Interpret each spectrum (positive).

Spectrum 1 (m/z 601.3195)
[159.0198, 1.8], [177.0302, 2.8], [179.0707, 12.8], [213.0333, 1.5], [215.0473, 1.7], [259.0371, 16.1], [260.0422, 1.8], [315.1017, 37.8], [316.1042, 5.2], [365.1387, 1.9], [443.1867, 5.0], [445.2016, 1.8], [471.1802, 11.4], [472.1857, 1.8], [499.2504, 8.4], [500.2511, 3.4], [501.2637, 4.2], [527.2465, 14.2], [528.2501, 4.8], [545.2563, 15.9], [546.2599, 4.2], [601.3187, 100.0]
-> Precursor loses C4H8 to 545.2563. Ranked ion formulas (unconfirmed): C28H50NaO12+ (94% of fragment height). Observed at 8.3 min.

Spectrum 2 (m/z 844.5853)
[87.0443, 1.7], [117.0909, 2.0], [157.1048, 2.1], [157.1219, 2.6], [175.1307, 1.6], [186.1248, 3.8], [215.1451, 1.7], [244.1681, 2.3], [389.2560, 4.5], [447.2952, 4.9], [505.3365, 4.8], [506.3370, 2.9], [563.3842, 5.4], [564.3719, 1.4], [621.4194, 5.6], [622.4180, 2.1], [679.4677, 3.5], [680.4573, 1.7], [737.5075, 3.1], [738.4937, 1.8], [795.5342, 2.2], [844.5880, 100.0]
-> Fragments with one fitting formula: 87.0443 C4H7O2+. Observed at 10.1 min.

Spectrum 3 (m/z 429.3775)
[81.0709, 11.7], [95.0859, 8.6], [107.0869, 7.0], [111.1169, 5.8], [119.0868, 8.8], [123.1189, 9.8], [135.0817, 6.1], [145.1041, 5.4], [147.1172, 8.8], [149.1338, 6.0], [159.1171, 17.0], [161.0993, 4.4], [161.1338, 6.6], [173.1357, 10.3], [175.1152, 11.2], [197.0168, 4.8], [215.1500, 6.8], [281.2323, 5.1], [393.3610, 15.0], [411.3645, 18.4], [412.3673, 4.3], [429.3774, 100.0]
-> Precursor loses H2O to 411.3645. Fragments with one fitting formula: 159.1171 C12H15+, 147.1172 C11H15+, 111.1169 C8H15+, 95.0859 C7H11+, 81.0709 C6H9+. Observed at 9.4 min.

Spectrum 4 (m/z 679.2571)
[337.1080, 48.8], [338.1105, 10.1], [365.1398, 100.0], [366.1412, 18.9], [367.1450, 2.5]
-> Ranked ion formulas (unconfirmed): C33H43O15+ (96% of fragment height); C31H44NaO15+ (96% of fragment height); C26H48O18P+ (100% of fragment height). Observed at 9.7 min.

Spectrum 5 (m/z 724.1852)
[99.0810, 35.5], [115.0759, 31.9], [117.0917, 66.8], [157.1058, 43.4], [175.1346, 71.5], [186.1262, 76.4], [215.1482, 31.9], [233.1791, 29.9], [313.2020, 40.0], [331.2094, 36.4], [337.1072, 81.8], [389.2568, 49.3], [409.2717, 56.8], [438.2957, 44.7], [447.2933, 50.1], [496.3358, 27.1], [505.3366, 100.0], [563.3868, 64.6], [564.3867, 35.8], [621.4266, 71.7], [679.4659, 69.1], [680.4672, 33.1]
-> Fragments with one fitting formula: 117.0917 C6H13O2+, 115.0759 C6H11O2+, 99.0810 C6H11O+. Observed at 9.3 min.

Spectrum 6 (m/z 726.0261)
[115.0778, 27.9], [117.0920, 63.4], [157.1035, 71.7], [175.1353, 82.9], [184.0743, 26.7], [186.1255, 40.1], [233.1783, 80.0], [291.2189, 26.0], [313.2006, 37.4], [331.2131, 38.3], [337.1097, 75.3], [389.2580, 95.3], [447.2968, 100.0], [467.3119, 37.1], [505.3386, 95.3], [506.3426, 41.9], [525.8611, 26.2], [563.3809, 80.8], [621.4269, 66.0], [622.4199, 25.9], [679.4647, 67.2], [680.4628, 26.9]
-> Fragments with one fitting formula: 117.0920 C6H13O2+. Observed at 9.2 min.

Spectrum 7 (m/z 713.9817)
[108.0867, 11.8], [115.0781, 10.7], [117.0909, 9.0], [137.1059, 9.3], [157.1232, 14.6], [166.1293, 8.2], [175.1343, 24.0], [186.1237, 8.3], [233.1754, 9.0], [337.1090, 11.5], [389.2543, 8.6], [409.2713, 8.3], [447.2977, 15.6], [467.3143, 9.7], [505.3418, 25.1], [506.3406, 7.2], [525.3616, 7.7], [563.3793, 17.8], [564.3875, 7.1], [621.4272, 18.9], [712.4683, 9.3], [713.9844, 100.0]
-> Fragments with one fitting formula: 157.1232 C9H17O2+. Observed at 9.4 min.

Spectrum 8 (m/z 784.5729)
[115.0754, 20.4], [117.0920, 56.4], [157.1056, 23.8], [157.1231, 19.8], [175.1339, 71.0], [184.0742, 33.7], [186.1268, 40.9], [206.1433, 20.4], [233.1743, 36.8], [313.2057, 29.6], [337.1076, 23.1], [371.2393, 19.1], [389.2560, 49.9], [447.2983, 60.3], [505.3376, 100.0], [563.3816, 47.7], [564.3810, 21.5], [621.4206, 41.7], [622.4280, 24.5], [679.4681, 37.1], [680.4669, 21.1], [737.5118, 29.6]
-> Fragments with one fitting formula: 157.1231 C9H17O2+, 117.0920 C6H13O2+. Observed at 9.6 min.

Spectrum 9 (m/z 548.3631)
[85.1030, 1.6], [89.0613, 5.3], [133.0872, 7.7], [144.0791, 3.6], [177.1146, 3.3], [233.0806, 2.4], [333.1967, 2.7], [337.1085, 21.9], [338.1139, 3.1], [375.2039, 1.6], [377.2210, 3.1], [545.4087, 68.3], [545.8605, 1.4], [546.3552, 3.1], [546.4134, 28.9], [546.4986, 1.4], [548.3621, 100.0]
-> Ion formula probably C24H54NO12+. This spectrum alone may not be enough to confirm it. Much of the strong signal is not assigned to this ion. Observed at 7.8 min.

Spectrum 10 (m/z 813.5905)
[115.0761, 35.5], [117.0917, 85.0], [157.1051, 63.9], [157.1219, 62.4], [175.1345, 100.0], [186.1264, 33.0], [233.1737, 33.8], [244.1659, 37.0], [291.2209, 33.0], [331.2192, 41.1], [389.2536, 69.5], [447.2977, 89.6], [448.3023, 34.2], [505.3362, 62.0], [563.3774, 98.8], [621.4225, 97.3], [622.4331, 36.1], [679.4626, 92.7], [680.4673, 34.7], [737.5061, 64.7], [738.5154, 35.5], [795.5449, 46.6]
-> Fragments with one fitting formula: 117.0917 C6H13O2+, 115.0761 C6H11O2+. Observed at 9.9 min.

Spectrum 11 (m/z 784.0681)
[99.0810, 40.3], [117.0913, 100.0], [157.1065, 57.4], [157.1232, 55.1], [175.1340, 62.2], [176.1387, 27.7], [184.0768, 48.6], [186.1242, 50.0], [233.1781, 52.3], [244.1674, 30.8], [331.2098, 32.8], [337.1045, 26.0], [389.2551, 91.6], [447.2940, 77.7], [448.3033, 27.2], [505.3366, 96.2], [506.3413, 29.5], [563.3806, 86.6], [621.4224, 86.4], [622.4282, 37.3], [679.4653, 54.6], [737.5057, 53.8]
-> Fragments with one fitting formula: 157.1232 C9H17O2+, 99.0810 C6H11O+. Observed at 9.6 min.

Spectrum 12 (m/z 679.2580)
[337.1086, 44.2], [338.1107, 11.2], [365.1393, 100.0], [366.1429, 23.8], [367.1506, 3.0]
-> Ranked ion formulas (unconfirmed): C33H43O15+ (96% of fragment height); C31H44NaO15+ (100% of fragment height). Observed at 8.7 min.

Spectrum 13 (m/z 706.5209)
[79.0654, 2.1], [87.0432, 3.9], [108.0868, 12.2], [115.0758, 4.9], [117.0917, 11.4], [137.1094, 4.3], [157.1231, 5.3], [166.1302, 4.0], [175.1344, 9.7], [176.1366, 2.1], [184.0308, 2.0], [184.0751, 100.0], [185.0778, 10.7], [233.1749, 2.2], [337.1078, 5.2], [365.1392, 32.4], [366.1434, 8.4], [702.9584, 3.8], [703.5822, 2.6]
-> Fragments with one fitting formula: 157.1231 C9H17O2+, 117.0917 C6H13O2+. Observed at 9.2 min.

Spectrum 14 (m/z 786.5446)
[99.0814, 1.3] C6H11O+, [117.0917, 4.4] C6H13O2+, [157.1037, 1.7], [157.1239, 1.5], [175.1341, 2.6], [186.1247, 3.1] C11H17NNa+, [215.1467, 1.2], [233.1759, 1.2] C12H25O4+, [313.2019, 1.3], [331.2135, 1.0], [337.1080, 1.0], [389.2561, 3.6], [447.2946, 4.0], [448.2995, 1.4], [505.3356, 3.0], [563.3787, 2.7], [564.3830, 1.1], [621.4234, 2.3], [622.4243, 1.2], [679.4678, 2.2], [737.5091, 1.4], [786.5464, 100.0] C44H78NNaO7P+ precursor
-> Tentatively the lipid PC O-36:6 (C44H78NO7P, [M+Na]+). Another ion of the same compound would help confirm this. Confidence 0.52. Observed at 9.7 min.

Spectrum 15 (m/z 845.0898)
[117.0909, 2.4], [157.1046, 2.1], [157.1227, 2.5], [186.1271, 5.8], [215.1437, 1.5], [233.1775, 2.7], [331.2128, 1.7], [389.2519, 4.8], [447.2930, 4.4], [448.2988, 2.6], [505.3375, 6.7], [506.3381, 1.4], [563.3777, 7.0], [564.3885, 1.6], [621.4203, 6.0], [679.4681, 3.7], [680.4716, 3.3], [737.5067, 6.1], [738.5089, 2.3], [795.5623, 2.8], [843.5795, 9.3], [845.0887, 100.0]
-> Fragments with one fitting formula: 157.1227 C9H17O2+. Observed at 10.0 min.

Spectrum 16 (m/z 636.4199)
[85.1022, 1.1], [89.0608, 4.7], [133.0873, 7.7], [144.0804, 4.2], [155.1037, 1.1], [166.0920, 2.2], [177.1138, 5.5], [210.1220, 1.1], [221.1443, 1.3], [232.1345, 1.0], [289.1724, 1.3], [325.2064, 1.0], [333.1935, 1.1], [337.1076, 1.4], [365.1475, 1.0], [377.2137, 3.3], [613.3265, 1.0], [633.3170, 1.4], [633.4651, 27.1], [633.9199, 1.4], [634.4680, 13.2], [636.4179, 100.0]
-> Fragments with one fitting formula: 144.0804 C10H10N+, 89.0608 C4H9O2+. Often a marker: 89.0608 (polyethylene glycol unit); isomers are possible. Observed at 7.8 min.

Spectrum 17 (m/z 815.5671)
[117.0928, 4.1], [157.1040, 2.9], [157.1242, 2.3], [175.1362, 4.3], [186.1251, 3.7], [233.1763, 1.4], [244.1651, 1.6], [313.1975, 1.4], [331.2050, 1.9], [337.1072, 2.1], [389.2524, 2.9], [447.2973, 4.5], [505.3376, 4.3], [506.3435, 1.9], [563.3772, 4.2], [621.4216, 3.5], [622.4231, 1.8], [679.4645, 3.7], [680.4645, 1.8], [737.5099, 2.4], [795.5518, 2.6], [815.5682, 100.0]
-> No annotation. Observed at 9.8 min.

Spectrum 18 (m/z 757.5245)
[99.0827, 0.9], [117.0922, 3.1], [157.1042, 2.0], [157.1236, 1.2], [175.1328, 3.2] C9H19O3+, [184.0743, 5.8], [186.1262, 2.0], [233.1803, 2.1], [313.2020, 1.0], [337.1083, 1.4], [389.2535, 3.0], [445.2375, 0.9], [447.2926, 3.8] C20H45N2NaO5P+, [505.3365, 3.5], [506.3392, 1.2], [563.3778, 3.0], [564.3848, 1.3] C32H55NO5P+, [617.5146, 1.4], [621.4236, 2.6], [622.4261, 1.2], [679.4676, 2.5], [757.5254, 100.0] C42H75N2NaO6P+ precursor
-> Ion formula probably C42H75N2NaO6P+. Another ion of the same compound would help confirm this. Confidence 0.88. Observed at 9.4 min.

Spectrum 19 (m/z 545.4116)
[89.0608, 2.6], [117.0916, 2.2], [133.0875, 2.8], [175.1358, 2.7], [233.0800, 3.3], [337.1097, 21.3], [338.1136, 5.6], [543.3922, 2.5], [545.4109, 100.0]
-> Fragments with one fitting formula: 117.0916 C6H13O2+, 89.0608 C4H9O2+. Observed at 7.9 min.

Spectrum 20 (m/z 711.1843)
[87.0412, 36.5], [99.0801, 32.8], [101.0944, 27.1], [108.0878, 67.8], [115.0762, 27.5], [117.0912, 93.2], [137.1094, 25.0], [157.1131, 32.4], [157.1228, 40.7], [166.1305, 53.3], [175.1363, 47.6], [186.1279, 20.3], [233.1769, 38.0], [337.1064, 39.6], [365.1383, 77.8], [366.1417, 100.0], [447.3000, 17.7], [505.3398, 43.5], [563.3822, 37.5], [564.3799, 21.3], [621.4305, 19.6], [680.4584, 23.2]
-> Fragments with one fitting formula: 157.1228 C9H17O2+, 115.0762 C6H11O2+. Observed at 9.4 min.

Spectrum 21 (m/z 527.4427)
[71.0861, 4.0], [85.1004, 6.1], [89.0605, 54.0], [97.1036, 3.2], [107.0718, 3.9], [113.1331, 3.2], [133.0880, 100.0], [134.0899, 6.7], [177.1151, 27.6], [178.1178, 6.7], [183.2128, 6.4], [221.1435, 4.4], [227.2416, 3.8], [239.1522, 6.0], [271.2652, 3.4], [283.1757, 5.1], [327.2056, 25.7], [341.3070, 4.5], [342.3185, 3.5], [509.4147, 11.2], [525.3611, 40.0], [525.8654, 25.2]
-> Fragments with one fitting formula: 89.0605 C4H9O2+, 85.1004 C6H13+. Often a marker: 89.0605 (polyethylene glycol unit); isomers are possible. Observed at 7.6 min.

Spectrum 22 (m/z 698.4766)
[156.0956, 5.2], [166.0895, 4.3], [184.0756, 50.4] C12H10NO+, [337.1086, 5.9], [389.2578, 4.9], [698.4738, 100.0] C38H69NO8P+ precursor
-> Ion C38H69NO8P+, likely [M+H]+ of C38H68NO8P; structure open. Likely class: Glycerophospholipids. Confidence 0.82. Observed at 9.1 min.

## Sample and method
Source: Homo sapiens
MS platform: maXis
Preparation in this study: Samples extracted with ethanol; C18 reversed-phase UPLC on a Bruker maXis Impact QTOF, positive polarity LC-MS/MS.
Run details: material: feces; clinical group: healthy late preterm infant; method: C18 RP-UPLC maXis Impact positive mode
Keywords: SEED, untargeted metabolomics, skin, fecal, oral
